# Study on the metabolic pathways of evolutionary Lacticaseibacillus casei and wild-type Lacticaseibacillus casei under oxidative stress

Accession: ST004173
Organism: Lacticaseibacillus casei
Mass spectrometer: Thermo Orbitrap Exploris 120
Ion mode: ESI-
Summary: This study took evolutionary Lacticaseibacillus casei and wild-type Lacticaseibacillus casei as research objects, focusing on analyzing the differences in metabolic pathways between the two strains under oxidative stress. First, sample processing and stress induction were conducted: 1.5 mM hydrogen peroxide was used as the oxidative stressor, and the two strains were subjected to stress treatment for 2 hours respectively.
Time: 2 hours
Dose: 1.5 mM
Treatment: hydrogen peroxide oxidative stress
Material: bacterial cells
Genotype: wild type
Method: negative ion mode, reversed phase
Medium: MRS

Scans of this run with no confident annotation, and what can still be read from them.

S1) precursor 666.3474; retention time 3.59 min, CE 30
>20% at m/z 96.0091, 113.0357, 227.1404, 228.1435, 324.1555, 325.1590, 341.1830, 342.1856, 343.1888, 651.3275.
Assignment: Ion C30H48N7O10-, likely [M-H]- of C30H49N7O10; structure open. This scan alone may not settle the call.

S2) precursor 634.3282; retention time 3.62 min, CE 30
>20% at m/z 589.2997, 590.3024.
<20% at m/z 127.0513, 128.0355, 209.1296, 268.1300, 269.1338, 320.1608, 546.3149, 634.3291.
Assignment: Composition C30H45N6O9-; not identified further. What was isolated is the M+1 isotope of that ion.

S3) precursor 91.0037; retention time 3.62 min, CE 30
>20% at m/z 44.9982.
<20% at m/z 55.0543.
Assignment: Precursor loses CH2O2 to 44.9982. Composition C2H3O4-; not identified further. This scan alone may not settle the call.

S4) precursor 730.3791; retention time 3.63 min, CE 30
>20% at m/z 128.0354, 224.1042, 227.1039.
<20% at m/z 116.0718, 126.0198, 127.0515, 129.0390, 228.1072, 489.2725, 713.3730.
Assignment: Assigned ions: 227.1039 C10H15N2O4-, 128.0354 C5H6NO3-. Ion C35H52N7O10-, likely [M-H]- of C35H53N7O10; structure open.

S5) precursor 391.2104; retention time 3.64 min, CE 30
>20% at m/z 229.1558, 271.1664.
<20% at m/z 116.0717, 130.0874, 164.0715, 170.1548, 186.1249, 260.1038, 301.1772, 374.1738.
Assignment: By mass alone: 130.0874 C6H12NO2-, 116.0717 C5H10NO2-.

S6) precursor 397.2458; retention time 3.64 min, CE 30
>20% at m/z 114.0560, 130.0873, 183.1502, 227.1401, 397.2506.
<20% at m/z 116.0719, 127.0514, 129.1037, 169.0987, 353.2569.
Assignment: By mass alone: 169.0987 C8H13N2O2-, 130.0873 C6H12NO2-, 129.1037 C6H13N2O-, 127.0514 C5H7N2O2-, 114.0560 C5H8NO2-. Formula candidates: C19H33N4O5-, score 0.74. If right, neutral C19H34N4O5, [M-H]-.

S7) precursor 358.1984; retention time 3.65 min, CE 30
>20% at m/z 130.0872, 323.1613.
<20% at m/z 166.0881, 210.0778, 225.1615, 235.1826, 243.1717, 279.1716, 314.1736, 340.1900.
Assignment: Precursor loses H2O + NH3 to 323.1613. [M-H]- of C16H29N3O6; a weak lead is Asp-Ile-Leu, CCC(C)C(NC(=O)C(N)CC(=O)O)C(=O)NC(CC(C)C)C(=O)O or something close to it.
Structure candidates for C16H29N3O6 [M-H]-, most likely first: Asp-Ile-Leu, CCC(C)C(NC(=O)C(N)CC(=O)O)C(=O)NC(CC(C)C)C(=O)O 0.08 | Asp-Ile-Ile, CCC(C)C(NC(=O)C(NC(=O)C(N)CC(=O)O)C(C)CC)C(=O)O 0.06 | Asp-Leu-Ile, CCC(C)C(NC(=O)C(CC(C)C)NC(=O)C(N)CC(=O)O)C(=O)O 0.06 | other 0.80

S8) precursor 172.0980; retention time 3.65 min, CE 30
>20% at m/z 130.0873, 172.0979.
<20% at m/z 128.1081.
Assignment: Precursor loses C2H2O to 130.0873. [M-H]- of C8H15NO3; a weak lead is N-acetyl-l-leucine, CC(=O)NC(CC(C)C)C(=O)O or something close to it. Likely class: Carboxylic acids and derivatives.
Structure candidates for C8H15NO3 [M-H]-, most likely first: N-acetyl-l-leucine, CC(=O)NC(CC(C)C)C(=O)O 0.52 | N-Acetyl-allo-isoleucine, CCC(C)C(NC(C)=O)C(=O)O 0.19 | other 0.29
